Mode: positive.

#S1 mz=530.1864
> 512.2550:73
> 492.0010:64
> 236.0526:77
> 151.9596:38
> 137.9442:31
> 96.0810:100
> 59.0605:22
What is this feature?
By mass alone: 96.0810 C6H10N+, 59.0605 C2H7N2+.

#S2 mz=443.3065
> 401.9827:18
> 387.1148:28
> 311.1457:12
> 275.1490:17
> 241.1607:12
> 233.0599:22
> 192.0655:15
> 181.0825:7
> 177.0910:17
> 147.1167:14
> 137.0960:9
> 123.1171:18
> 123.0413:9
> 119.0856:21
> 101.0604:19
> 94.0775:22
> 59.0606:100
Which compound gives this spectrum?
By mass alone: 147.1167 C11H15+, 137.0960 C9H13O+, 123.1171 C9H15+, 119.0856 C9H11+, 101.0604 C5H9O2+, 59.0606 C2H7N2+.

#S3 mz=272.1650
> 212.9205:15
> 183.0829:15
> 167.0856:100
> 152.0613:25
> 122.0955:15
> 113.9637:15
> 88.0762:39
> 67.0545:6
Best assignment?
[M+H]+ of C17H21NO2, probably Diphenhydramine-N-oxide, C[N+](C)([O-])CCOC(c1ccccc1)c1ccccc1. Likely class: Benzene and substituted derivatives.
Fragment ions: 67.0545 C5H7+; 88.0762 C4H10NO+ (piece *CC[N+](C)(C)[O-]); 122.0955 C8H12N+; 152.0613 C12H8+•; 167.0856 C13H11+ (piece *C(c1ccccc1)c1ccccc1)
Chance of each structure for C17H21NO2 [M+H]+: Diphenhydramine-N-oxide, C[N+](C)([O-])CCOC(c1ccccc1)c1ccccc1 0.87; something else 0.13

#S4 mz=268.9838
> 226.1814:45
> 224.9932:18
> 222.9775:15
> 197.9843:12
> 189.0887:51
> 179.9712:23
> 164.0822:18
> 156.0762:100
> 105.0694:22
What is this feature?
Precursor loses CO2 to 224.9932, CH2O2 to 222.9775.

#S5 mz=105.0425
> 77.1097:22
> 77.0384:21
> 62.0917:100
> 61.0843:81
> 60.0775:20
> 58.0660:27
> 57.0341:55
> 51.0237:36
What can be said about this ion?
By mass alone: 57.0341 C3H5O+.

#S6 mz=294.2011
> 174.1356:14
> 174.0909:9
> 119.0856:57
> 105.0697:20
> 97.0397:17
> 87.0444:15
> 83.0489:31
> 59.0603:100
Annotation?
By mass alone: 119.0856 C9H11+, 105.0697 C8H9+, 87.0444 C4H7O2+, 83.0489 C5H7O+, 59.0603 C2H7N2+.

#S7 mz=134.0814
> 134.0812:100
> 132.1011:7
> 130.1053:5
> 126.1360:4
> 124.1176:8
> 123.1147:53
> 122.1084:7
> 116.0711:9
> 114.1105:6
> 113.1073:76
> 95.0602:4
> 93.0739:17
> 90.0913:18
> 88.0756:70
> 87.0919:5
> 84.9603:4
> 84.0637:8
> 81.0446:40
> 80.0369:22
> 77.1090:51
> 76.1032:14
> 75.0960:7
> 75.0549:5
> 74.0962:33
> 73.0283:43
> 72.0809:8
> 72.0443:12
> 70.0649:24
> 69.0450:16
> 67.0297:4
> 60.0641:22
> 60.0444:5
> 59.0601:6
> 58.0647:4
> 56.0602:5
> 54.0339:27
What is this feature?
Ion C5H12NO3+, likely [M+H]+ of C5H11NO3; structure open.

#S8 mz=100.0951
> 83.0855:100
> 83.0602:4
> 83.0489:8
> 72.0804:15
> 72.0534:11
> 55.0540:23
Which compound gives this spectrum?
Not annotated.
